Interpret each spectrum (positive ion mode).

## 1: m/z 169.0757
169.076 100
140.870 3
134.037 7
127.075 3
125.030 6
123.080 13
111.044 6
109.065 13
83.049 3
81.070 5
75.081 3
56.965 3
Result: Fragments with one fitting formula: 81.070 C6H9+, 75.081 C4H11O+. RT 2.3 min.

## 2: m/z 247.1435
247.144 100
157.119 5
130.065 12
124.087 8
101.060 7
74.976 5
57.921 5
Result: Fragments: 130.065 C9H8N+, 101.060 C5H9O2+. Ion formula probably C14H19N2O2+. (p = 0.68). RT 2.4 min.

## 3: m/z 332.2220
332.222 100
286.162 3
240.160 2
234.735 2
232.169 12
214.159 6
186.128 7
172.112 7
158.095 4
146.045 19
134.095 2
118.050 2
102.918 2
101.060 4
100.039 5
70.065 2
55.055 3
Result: Ion formula probably C20H30NO3+. A better scan would help confirm this. (p = 0.80). RT 2.4 min.

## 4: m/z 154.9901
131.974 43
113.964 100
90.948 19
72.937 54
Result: Reads as inorganic or metal-containing ion. (p = 0.80). RT 2.4 min.

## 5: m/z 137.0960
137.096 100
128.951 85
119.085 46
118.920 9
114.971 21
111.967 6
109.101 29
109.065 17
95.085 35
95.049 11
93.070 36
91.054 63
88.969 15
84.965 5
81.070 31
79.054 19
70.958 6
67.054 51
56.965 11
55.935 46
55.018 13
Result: The ion is C9H13O+. (p = 1.00). RT 2.4 min.

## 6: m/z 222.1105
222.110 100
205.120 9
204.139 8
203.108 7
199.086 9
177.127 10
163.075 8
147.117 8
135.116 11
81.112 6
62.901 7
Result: The ion is C10H17NNaO3+. Another ion of the same compound would help confirm this. RT 2.5 min.

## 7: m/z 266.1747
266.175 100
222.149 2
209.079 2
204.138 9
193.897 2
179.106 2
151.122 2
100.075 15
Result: Ion C15H24NO3+, likely [M+H]+ of C15H23NO3; structure open. (p = 0.84). RT 2.5 min.

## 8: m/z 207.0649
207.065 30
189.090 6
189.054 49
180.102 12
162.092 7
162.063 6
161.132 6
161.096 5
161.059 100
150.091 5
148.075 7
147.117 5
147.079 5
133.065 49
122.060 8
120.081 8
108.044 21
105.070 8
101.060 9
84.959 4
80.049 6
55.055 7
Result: Peaks explained: 189.054 C11H9O3+, 161.059 C10H9O2+, 133.065 C9H9O+, 105.070 C8H9+. Ion C11H11O4+, likely [M+H]+ of C11H10O4; structure open. (p = 0.86). RT 2.5 min.

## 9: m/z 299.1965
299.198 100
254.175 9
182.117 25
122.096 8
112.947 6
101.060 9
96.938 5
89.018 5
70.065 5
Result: Ranked ion formulas (unconfirmed): C15H27N2O4+ (69% of fragment height). Precursor loses CH3NO to 254.175. Fragments with one fitting formula: 122.096 C8H12N+, 101.060 C5H9O2+, 70.065 C4H8N+. RT 2.5 min.

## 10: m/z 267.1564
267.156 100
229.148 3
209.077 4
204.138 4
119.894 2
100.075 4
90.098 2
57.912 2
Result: Ion formula probably C13H24NaO4+. A better scan would help confirm this. RT 2.5 min.

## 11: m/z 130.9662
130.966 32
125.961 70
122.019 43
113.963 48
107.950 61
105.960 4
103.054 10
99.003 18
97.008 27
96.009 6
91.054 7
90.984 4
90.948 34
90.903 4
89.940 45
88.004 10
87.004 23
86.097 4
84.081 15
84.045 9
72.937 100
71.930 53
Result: Probably not a sample metabolite as such: iron adduct ion, FeC2H5NO2+. (p = 0.97). RT 2.6 min.

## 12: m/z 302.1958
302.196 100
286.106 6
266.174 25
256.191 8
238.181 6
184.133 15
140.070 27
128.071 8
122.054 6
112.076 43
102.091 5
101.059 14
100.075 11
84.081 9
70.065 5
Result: Peaks explained: 140.070 C7H10NO2+, 112.076 C6H10NO+. Ion C15H28NO5+, likely [M+H]+ of C15H27NO5; structure open. (p = 0.90). RT 2.6 min.

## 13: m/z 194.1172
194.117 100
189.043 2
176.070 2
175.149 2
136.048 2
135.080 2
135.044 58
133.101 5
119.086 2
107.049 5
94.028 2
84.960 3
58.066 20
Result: Main product ions: 135.044 C8H7O2+, 107.049 C7H7O+, 58.066 C3H8N+. Tentatively (4-carboxyphenyl)methyl-trimethylazanium, C[N+](C)(C)Cc1ccc(C(=O)O)cc1 (C11H16NO2, [M]+). (p = 0.55). RT 2.6 min.
Structure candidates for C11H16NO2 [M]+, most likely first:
  (4-carboxyphenyl)methyl-trimethylazanium, C[N+](C)(C)Cc1ccc(C(=O)O)cc1, p=0.55
  (3-carboxyphenyl)methyl-trimethylazanium, C[N+](C)(C)Cc1cccc(C(=O)O)c1, p=0.06
  other, p=0.39

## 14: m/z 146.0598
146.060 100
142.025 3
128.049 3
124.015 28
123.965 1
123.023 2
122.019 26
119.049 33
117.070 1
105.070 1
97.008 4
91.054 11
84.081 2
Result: Main product ions: 128.049 C9H6N+, 119.049 C8H7O+, 91.054 C7H7+. The ion is C9H8NO+. RT 2.6 min.

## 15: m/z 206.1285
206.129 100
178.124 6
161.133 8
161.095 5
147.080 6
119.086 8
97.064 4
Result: Ion formula probably C11H16N3O+. Another ion of the same compound would help confirm this. RT 2.6 min.

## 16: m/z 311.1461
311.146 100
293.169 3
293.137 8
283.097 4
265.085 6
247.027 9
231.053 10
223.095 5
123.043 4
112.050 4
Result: Ion formula probably C14H24NaO6+. A better scan would help confirm this. RT 2.7 min.

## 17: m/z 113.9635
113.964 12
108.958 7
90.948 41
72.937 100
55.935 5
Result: Probably not a sample metabolite as such: iron adduct ion, FeC2H4NO+. (p = 0.97). RT 2.7 min.

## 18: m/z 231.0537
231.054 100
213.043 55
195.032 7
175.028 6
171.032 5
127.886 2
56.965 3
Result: Reads as metal adduct ion. (p = 0.95). RT 2.7 min.

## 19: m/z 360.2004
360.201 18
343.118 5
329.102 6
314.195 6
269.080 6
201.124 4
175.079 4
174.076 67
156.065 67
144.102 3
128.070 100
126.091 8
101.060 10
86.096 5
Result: Fragment formulas: 174.076 C7H12NO4+, 128.070 C6H10NO2+. Ion C17H30NO7+, likely [M+H]+ of C17H29NO7; structure open. (p = 0.90). RT 2.7 min.

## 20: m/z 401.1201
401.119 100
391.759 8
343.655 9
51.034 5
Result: Ion formula probably C19H22NaO8+. Another ion of the same compound would help confirm this. RT 2.7 min.

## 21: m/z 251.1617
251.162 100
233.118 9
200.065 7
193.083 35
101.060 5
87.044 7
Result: Ion C13H24NaO3+, likely [M+Na]+ of C13H24O3; structure open. A better scan would help confirm this. (p = 0.73). RT 2.7 min.
Structure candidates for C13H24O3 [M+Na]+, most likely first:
  menthyl lactate, CC1CCC(C(C)C)C(OC(=O)C(C)O)C1, p=0.24
  other, p=0.76

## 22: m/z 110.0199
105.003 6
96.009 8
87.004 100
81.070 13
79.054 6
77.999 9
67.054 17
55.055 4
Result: Probably not a sample metabolite as such: magnesium adduct ion, MgC2H4N3O+. A better scan would help confirm this. (p = 0.90). RT 2.8 min.

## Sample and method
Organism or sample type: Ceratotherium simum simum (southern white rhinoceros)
Mass spectrometer: Q Exactive
Method: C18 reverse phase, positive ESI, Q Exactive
Latitude and longitude as deposited: 32.88 N, 117.23 W
Health: healthy
Sex: female
Extract: methanol-water (1:1)
Setting: zoo
Material: feces
Data set: SD Zoo - Rhino fecal samples 2019
